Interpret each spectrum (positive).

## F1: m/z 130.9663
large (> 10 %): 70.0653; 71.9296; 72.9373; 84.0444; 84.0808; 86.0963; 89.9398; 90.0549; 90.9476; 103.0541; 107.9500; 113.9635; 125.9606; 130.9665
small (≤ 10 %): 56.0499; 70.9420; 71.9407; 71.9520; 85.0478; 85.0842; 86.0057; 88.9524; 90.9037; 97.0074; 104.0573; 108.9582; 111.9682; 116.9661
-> Reads as iron adduct ion (FeC2H5NO2+). Elutes at 34 s.

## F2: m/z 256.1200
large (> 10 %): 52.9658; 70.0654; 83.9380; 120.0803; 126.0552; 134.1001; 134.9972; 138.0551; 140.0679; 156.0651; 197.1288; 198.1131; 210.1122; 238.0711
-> Small ions: 138.0551 C7H8NO2+, 126.0552 C6H8NO2+, 120.0803 C8H10N+, 70.0654 C4H8N+. Possible markers: 120.0803 (phenylalanine immonium), 70.0654 (proline immonium). Formula: undetermined. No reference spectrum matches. Elutes at 34 s.

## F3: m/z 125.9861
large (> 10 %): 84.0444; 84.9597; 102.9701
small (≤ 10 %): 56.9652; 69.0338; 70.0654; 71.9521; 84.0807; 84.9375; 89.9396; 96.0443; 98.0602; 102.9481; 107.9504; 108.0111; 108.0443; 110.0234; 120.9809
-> Reads as calcium adduct ion (CaC3H4NO2+). Elutes at 36 s.

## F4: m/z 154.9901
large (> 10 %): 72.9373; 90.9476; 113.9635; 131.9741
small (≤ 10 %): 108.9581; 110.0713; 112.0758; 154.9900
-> Likely inorganic or metal-containing ion. Elutes at 36 s.

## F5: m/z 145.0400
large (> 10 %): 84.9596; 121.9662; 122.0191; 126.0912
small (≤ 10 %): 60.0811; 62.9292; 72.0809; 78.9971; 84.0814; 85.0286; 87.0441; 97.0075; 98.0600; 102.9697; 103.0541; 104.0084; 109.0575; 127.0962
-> Formula: undetermined. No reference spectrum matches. Elutes at 37 s.

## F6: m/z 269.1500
large (> 10 %): 69.0451 [C3H5N2+]; 169.0969 [C8H13N2O2+ (loss of C5H8O2)]; 269.1497 [precursor]
small (≤ 10 %): 55.0547 [C4H7+]; 81.9885; 96.0873; 100.1156; 101.0595 [C5H9O2+ (loss of C8H12N2O2)]; 110.0710; 125.0495; 151.9806; 168.0658 [C8H10NO3+ (loss of C5H11NO)]; 183.9308; 225.9744
-> Tentative composition C13H21N2O4+. This scan alone may not settle the call. Elutes at 37 s.
Chance of each structure for C13H21N2O4 [M]+: O=C(O)CCCCn1cc[n+](CCCCC(=O)O)c1 (in silico): 10%; other: 90%

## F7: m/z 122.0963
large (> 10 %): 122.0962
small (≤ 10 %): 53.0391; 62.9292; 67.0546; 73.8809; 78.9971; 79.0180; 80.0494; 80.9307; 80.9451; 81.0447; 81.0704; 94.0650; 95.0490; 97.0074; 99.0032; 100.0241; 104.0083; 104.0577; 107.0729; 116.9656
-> Tentative composition C8H12N+. Elutes at 39 s.

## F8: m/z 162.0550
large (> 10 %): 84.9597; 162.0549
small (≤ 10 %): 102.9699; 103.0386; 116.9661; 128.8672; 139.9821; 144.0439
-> Likely metal adduct ion. Elutes at 42 s.

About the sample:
Source: Rattus
Mass spectrometer: Q Exactive
Preparation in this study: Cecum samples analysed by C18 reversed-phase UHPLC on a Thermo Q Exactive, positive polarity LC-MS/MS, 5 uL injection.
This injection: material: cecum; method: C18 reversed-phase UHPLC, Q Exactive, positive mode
Dataset: SEED - Rat Cecum
Keywords: SEED, CMI, rat, cecum
MassIVE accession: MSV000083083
